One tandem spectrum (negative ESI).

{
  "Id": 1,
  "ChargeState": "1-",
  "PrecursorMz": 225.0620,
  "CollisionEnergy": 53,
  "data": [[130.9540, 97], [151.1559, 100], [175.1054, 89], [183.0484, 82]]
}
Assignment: Ion formula probably C8H9N4O4-. This ion alone may not settle the call. Some main peaks are unassigned, so the spectrum may be mixed. Elutes at 731 s.

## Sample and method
Source: Rattus norvegicus
Mass spectrometer: Thermo Q Exactive Orbitrap
Preparation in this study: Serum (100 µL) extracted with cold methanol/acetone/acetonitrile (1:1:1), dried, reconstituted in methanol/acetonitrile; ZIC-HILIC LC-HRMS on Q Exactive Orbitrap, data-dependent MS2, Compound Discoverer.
Sample: health: control (group housed); dose: 15 mg/kg/day; time: 3 weeks treatment; treatment: fluoxetine; material: serum
Study: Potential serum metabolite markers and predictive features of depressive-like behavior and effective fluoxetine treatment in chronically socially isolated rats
